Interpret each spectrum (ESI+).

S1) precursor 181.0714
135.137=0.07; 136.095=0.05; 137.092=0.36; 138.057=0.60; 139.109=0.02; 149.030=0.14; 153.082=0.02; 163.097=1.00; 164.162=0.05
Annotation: Ion formula probably C7H9N4O2+. This scan alone may not settle the call. Much of the strong signal is not assigned to this ion. Eluted at 522 s.

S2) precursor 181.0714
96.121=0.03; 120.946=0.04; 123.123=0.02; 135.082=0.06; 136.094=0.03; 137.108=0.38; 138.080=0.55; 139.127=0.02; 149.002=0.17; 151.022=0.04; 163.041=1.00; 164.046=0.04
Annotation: Ion formula C7H9N4O2+; adduct and structure open. This scan alone may not settle the call. Much of the strong signal is not assigned to this ion. Eluted at 524 s.

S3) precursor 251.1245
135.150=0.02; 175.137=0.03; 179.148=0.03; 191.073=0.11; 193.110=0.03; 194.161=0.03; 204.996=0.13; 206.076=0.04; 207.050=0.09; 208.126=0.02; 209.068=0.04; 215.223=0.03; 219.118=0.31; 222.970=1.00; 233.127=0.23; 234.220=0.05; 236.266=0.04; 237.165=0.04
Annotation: Ion formula probably C12H20NaO4+. Another ion of the same compound would help confirm this. Much of the strong signal is not assigned to this ion. Eluted at 545 s.

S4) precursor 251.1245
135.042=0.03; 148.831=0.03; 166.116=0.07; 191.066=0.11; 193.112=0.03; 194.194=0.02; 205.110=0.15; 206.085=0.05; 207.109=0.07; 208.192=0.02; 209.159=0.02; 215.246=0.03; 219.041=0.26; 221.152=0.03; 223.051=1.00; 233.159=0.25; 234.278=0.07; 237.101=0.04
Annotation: Ion formula probably C12H20NaO4+. Another ion of the same compound would help confirm this. Much of the strong signal is not assigned to this ion. Eluted at 543 s.

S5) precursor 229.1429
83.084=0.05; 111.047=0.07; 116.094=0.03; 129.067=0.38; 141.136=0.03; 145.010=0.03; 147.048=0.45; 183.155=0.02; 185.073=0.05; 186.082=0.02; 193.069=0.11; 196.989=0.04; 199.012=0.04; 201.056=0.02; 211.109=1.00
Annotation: Ion formula probably C12H21O4+. This scan alone may not settle the call. Much of the strong signal is not assigned to this ion. Eluted at 520 s.

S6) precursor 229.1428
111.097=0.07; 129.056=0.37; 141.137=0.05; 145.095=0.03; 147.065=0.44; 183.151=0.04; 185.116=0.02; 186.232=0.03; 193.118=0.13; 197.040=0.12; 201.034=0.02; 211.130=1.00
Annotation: Ion formula probably C12H21O4+. This scan alone may not settle the call. Eluted at 544 s.

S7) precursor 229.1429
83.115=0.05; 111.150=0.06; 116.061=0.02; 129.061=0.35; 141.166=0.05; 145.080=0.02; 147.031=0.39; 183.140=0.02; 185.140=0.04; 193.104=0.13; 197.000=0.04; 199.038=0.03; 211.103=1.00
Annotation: Ion formula probably C12H21O4+. This scan alone may not settle the call. Much of the strong signal is not assigned to this ion. Eluted at 521 s.

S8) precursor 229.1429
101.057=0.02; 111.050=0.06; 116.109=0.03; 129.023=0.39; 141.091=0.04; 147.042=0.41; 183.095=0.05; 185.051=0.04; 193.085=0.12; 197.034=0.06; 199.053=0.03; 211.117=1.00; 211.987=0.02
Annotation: Ion formula probably C12H21O4+. This scan alone may not settle the call. Much of the strong signal is not assigned to this ion. Eluted at 525 s.

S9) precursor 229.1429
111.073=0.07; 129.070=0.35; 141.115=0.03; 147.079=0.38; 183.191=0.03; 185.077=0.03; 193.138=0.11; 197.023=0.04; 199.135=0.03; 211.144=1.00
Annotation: Ion formula probably C12H21O4+. This scan alone may not settle the call. Much of the strong signal is not assigned to this ion. Eluted at 522 s.

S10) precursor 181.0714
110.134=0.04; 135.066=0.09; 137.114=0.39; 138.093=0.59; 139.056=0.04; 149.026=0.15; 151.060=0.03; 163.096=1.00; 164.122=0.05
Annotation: Ion formula C7H9N4O2+; adduct and structure open. This scan alone may not settle the call. Much of the strong signal is not assigned to this ion. Eluted at 523 s.

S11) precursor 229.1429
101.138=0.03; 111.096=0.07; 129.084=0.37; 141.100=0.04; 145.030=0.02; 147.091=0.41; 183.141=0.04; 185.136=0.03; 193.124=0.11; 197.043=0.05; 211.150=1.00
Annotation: Ion formula probably C12H21O4+. This scan alone may not settle the call. Much of the strong signal is not assigned to this ion. Eluted at 523 s.

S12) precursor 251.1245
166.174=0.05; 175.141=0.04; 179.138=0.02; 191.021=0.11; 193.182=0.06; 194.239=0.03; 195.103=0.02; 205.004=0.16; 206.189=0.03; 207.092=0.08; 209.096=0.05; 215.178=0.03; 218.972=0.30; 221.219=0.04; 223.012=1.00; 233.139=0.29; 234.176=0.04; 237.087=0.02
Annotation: Ion formula probably C12H20NaO4+. Another ion of the same compound would help confirm this. Much of the strong signal is not assigned to this ion. Eluted at 544 s.

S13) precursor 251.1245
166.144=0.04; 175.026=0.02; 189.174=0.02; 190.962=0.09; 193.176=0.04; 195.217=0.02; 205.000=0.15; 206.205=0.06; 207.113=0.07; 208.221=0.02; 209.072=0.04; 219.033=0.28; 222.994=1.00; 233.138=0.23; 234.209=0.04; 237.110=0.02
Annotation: Ion formula probably C12H20NaO4+. Another ion of the same compound would help confirm this. Much of the strong signal is not assigned to this ion. Eluted at 543 s.

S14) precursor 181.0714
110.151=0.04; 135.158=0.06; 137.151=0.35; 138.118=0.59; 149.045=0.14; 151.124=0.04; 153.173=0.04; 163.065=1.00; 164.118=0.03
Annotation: Ion formula C7H9N4O2+; adduct and structure open. This scan alone may not settle the call. Much of the strong signal is not assigned to this ion. Eluted at 520 s.

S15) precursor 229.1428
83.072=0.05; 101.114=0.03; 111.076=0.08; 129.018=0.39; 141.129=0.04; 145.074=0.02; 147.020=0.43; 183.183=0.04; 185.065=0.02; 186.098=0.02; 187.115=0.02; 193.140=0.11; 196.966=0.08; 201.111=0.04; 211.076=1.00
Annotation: Ion formula probably C12H21O4+. This scan alone may not settle the call. Much of the strong signal is not assigned to this ion. Eluted at 544 s.

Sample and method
Species: Homo sapiens
Mass spectrometer: LTQ Orbitrap Velos (Thermo Scientific)
Sample: material: maternal plasma
Study: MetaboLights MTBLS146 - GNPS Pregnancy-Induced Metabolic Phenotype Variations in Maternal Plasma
Tags: Homo sapiens
